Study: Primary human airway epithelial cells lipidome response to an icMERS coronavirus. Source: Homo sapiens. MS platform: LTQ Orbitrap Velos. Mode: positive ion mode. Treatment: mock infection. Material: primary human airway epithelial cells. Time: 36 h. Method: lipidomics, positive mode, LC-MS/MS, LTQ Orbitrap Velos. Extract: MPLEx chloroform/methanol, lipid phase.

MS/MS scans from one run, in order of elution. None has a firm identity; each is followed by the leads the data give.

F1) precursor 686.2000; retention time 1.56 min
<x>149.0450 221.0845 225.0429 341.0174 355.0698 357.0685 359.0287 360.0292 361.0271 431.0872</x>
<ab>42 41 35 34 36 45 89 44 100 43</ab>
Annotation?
Likely siloxane background ion. Estimated probability 0.95.

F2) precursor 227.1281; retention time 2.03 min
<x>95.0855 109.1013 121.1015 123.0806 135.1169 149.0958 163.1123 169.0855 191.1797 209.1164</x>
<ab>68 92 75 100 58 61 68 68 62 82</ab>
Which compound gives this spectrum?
Best ion formula, uncertain: C12H19O4+. This spectrum alone may not be enough to confirm it. Estimated probability 0.77.
Assigned peaks: 169.0855 C9H13O3+ (C3H6O lost) | 163.1123 C11H15O+ (CH2O2 + H2O lost) | 149.0958 C10H13O+ (C2H6O3 lost) | 135.1169 C10H15+ (C2H4O4 lost) | 123.0806 C8H11O+ | 121.1015 C9H13+ | 109.1013 C8H13+ | 95.0855 C7H11+

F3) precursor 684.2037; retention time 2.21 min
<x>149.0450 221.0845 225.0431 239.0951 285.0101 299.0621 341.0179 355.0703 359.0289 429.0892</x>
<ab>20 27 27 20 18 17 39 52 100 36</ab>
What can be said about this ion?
Likely siloxane background ion. Estimated probability 0.95.

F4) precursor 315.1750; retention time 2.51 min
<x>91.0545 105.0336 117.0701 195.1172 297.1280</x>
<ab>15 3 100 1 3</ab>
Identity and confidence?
Best ion formula, uncertain: C23H23O+. Estimated probability 0.78.
Assigned peaks: 117.0701 C9H9+ | 91.0545 C7H7+

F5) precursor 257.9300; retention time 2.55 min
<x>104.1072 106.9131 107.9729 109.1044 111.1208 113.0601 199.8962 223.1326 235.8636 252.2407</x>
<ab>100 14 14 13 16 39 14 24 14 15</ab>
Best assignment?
No annotation.

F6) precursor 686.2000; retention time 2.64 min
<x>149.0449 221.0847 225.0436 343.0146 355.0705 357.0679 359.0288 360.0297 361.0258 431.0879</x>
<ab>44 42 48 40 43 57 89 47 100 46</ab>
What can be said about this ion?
Likely siloxane background ion. Estimated probability 0.95.

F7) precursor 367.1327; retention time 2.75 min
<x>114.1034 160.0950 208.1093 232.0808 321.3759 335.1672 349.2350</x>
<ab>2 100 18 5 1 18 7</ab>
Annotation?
Ion formula C17H23N2O5S+; adduct and structure open. A better scan would help confirm this. Some main peaks are unassigned, so the spectrum may be mixed.

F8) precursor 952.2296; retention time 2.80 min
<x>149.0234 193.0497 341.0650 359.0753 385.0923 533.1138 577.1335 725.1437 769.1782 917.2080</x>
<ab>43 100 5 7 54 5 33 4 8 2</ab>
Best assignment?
Ion C48H42NO20+, likely [M+NH4]+ of C48H38O20; structure open. Estimated probability 0.76.
Chance of each structure for C48H38O20 [M+NH4]+: O=C(O)c1ccc(C(=O)OCCOC(=O)c2ccc(C(=O)OCCOC(=O)c3ccc(C(=O)OCCOC(=O)c4ccc(C(=O)OCCOC(=O)c5ccc(C(=O)O)cc5)cc4)cc3)cc2)cc1 (in silico) 14% | O=C(O)c1ccccc1C(=O)OCCOC(=O)c1ccccc1C(=O)OCCOC(=O)c1ccccc1C(=O)OCCOC(=O)c1ccccc1C(=O)OCCOC(=O)c1ccccc1C(=O)O (in silico) 5% | none of these 81%
Assigned peaks: 769.1782 C40H33O16+ | 725.1437 C45H25O10+ | 577.1335 C30H25O12+ | 533.1138 C21H25O16+ | 385.0923 C20H17O8+ | 359.0753 C18H15O8+ | 341.0650 C18H13O7+ | 193.0497 C10H9O4+ | 149.0234 C8H5O3+

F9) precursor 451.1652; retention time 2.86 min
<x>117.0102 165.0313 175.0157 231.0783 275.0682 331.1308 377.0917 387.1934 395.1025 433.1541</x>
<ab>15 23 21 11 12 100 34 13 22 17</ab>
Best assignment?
Losses from the precursor: H2O to 433.1541, C4H8 to 395.1025. Candidate ion formulas, none certain: C19H33O8P2+, score 0.58. Top candidate: [M+H]+ of C19H32O8P2. If C19H33O8P2+: fragment formulas: 433.1541 C19H31O7P2+, 395.1025 C15H25O8P2+, 377.0917 C15H23O7P2+, 231.0783 C10H16O4P+, 175.0157 C6H8O4P+, 165.0313 C5H10O4P+.

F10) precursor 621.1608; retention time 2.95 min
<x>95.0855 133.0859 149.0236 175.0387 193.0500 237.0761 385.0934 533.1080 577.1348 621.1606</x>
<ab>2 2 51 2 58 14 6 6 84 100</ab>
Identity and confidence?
Candidate ion formulas, none certain: C32H29O13+, score 0.67; C20H33N2O20+, score 0.15. Top candidate: [M+H]+ of C32H28O13. If C32H29O13+: fragments: 577.1348 C30H25O12+, 533.1080 C28H21O11+, 385.0934 C20H17O8+, 237.0761 C12H13O5+, 193.0500 C10H9O4+, 149.0236 C8H5O3+.

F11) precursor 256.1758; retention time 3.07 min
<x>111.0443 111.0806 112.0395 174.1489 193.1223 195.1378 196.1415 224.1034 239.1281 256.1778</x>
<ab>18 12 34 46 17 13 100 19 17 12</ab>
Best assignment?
Unknown.

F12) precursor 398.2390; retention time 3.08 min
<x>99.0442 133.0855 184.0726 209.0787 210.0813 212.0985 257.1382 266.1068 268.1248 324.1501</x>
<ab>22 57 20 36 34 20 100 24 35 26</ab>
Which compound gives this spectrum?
Fragments with one fitting formula: 99.0442 C5H7O2+.

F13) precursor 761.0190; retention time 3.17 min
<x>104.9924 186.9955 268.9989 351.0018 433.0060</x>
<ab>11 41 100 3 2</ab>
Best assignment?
Reads as salt cluster ion (C18H27O18Na10+). Estimated probability 0.85.

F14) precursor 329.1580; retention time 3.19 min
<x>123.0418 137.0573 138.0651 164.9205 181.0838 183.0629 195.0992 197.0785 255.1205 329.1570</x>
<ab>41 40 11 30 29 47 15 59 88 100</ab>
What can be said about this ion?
Ion C14H26NaO7+, likely [M+Na]+ of C14H26O7; structure open. Estimated probability 0.81.
Assigned peaks: 329.1570 C14H26NaO7+ (precursor) | 255.1205 C11H20NaO5+ (C3H6O2 lost) | 197.0785 C8H14NaO4+ | 195.0992 C9H16NaO3+ | 183.0629 C7H12NaO4+ | 181.0838 C8H14NaO3+ | 137.0573 C6H10NaO2+ | 123.0418 C5H8NaO2+

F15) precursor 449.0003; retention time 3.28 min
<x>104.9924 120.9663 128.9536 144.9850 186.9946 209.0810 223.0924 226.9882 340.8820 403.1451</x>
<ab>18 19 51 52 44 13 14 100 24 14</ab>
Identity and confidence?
Likely inorganic or metal-containing ion. Estimated probability 0.80.

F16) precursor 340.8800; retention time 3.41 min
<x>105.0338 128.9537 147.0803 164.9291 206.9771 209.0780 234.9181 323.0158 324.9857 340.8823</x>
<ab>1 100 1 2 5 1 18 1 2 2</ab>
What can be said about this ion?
Likely inorganic or metal-containing ion. Estimated probability 0.80.

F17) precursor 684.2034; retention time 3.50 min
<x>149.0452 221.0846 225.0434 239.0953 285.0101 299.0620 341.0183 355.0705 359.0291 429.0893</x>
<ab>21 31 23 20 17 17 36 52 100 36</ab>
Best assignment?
Likely siloxane background ion. Estimated probability 0.95.

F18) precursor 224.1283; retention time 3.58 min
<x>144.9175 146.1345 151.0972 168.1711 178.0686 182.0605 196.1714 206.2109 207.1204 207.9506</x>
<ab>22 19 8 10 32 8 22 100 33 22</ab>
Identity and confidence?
Ion formula C12H18NO3+; adduct and structure open. A better scan would help confirm this. Some main peaks are unassigned, so the spectrum may be mixed.

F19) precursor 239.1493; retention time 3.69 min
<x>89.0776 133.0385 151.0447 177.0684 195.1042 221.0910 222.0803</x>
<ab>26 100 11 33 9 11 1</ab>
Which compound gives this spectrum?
Ion formula C10H23O6+; adduct and structure open. A better scan would help confirm this. Some main peaks are unassigned, so the spectrum may be mixed.

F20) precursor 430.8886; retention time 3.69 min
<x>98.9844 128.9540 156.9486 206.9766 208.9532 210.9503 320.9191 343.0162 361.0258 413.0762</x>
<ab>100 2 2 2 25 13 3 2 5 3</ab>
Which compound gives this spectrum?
Likely inorganic or metal-containing ion. Estimated probability 0.80.

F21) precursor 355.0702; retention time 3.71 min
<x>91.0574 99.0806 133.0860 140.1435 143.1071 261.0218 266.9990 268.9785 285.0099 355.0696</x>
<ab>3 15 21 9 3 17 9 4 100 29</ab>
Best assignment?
Likely siloxane background ion. Estimated probability 0.95.

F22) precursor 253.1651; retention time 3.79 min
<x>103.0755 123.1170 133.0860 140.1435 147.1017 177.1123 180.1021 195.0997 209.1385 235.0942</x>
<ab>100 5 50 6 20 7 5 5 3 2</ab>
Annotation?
[M+H]+ of C11H24O6; best candidate, uncertain: 2,5,8,11,14-Pentaoxahexadecan-16-ol, COCCOCCOCCOCCOCCO. Likely class: Organooxygen compounds. Estimated probability 0.61.
Chance of each structure for C11H24O6 [M+H]+: 2,5,8,11,14-Pentaoxahexadecan-16-ol, COCCOCCOCCOCCOCCO 61% | none of these 39%
Assigned peaks: 177.1123 C8H17O4+ (C3H8O2 lost) | 147.1017 C7H15O3+ | 133.0860 C6H13O3+ | 123.1170 C9H15+ | 103.0755 C5H11O2+

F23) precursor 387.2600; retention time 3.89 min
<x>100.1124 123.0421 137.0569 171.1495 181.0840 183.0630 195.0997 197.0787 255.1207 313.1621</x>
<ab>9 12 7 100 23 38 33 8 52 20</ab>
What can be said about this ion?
Fragments with one fitting formula: 171.1495 C9H19N2O+, 100.1124 C6H14N+.

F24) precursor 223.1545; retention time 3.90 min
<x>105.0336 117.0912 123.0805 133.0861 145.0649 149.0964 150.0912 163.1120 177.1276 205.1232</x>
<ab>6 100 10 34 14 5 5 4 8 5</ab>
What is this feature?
[M+H]+ of C10H22O5; best candidate, uncertain: 3,6,9,12-Tetraoxatetradecan-1-ol, CCOCCOCCOCCOCCO. Likely class: Organooxygen compounds. Estimated probability 0.65.
Chance of each structure for C10H22O5 [M+H]+: 3,6,9,12-Tetraoxatetradecan-1-ol, CCOCCOCCOCCOCCO 65% | none of these 35%
Assigned peaks: 133.0861 C6H13O3+ (C4H10O2 lost) | 123.0805 C8H11O+ | 117.0912 C6H13O2+

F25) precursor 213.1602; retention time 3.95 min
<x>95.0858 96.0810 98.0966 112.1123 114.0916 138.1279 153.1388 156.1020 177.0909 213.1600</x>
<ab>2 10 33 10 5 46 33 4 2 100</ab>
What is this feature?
Best ion formula, uncertain: C11H21N2O2+. Estimated probability 0.73.
Assigned peaks: 213.1600 C11H21N2O2+ (precursor) | 156.1020 C8H14NO2+ (C3H7N lost) | 153.1388 C9H17N2+ (C2H4O2 lost) | 138.1279 C9H16N+ (C2H5NO2 lost) | 114.0916 C6H12NO+ (C5H9NO lost) | 112.1123 C7H14N+ | 98.0966 C6H12N+ | 96.0810 C6H10N+ | 95.0858 C7H11+

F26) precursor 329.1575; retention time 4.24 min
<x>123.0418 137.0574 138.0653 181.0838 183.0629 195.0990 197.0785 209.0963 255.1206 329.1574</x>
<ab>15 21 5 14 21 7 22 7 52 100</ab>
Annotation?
Candidate ion formulas, none certain: C14H26NaO7+, score 0.09.

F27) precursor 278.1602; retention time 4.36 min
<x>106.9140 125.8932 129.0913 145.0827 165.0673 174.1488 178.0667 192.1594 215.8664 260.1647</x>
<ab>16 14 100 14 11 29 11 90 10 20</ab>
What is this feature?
Losses from the precursor: C3H2O3 to 192.1594. Fragments with one fitting formula: 129.0913 C7H13O2+. Candidate ion formulas, none certain: C12H24NO6+, score 0.37.

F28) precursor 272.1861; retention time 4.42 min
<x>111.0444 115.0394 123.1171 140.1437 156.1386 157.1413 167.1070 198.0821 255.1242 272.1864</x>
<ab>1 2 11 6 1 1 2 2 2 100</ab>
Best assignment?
Best ion formula, uncertain: C14H26NO4+. Estimated probability 0.70.
Assigned peaks: 272.1864 C14H26NO4+ (precursor) | 167.1070 C10H15O2+ | 156.1386 C9H18NO+ | 140.1437 C9H18N+ | 123.1171 C9H15+ | 115.0394 C5H7O3+ | 111.0444 C6H7O2+

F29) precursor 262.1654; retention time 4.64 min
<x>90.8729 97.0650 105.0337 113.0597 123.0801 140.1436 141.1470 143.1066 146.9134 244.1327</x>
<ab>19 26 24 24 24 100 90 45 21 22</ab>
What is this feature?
Fragments with one fitting formula: 140.1436 C9H18N+, 97.0650 C6H9O+.

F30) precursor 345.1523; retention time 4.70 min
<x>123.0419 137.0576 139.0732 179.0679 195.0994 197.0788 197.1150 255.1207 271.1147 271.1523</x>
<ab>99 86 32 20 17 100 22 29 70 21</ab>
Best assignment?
Ion C14H26NaO8+, likely [M+Na]+ of C14H26O8; structure open. Estimated probability 0.77.
Assigned peaks: 271.1523 C12H24NaO5+ (C2H2O3 lost) | 271.1147 C11H20NaO6+ (C3H6O2 lost) | 255.1207 C11H20NaO5+ (C3H6O3 lost) | 197.1150 C9H18NaO3+ | 197.0788 C8H14NaO4+ | 195.0994 C9H16NaO3+ | 179.0679 C8H12NaO3+ | 139.0732 C6H12NaO2+ | 137.0576 C6H10NaO2+ | 123.0419 C5H8NaO2+

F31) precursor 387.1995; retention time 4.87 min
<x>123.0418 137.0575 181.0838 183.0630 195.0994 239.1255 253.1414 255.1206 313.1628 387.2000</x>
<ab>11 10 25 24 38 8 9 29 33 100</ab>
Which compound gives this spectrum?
Ion C17H32NaO8+, likely [M+Na]+ of C17H32O8; structure open. Estimated probability 0.86.
Assigned peaks: 387.2000 C17H32NaO8+ (precursor) | 313.1628 C14H26NaO6+ (C3H6O2 lost) | 255.1206 C11H20NaO5+ | 253.1414 C12H22NaO4+ | 239.1255 C11H20NaO4+ | 195.0994 C9H16NaO3+ | 183.0630 C7H12NaO4+ | 181.0838 C8H14NaO3+ | 137.0575 C6H10NaO2+ | 123.0418 C5H8NaO2+

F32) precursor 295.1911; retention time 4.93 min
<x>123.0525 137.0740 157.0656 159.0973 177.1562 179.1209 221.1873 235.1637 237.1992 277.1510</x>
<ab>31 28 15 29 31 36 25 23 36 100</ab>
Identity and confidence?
Ion formula C17H27O4+; adduct and structure open. A better scan would help confirm this. Some main peaks are unassigned, so the spectrum may be mixed.

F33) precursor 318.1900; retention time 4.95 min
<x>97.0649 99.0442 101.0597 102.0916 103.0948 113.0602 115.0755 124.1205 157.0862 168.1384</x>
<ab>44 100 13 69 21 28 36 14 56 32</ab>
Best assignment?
Best ion formula, uncertain: C15H28NO6+. Estimated probability 0.50.
Assigned peaks: 168.1384 C10H18NO+ | 157.0862 C8H13O3+ | 115.0755 C6H11O2+ | 113.0602 C6H9O2+ | 101.0597 C5H9O2+ | 99.0442 C5H7O2+ | 97.0649 C6H9O+

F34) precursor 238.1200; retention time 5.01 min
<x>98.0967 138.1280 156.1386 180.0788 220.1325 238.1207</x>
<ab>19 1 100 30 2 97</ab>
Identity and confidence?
Candidate ion formulas, none certain: C9H21NO4P+, score 0.60. If C9H21NO4P+: main product ions: 180.0788 C6H15NO3P+, 156.1386 C9H18NO+, 98.0967 C6H12N+.
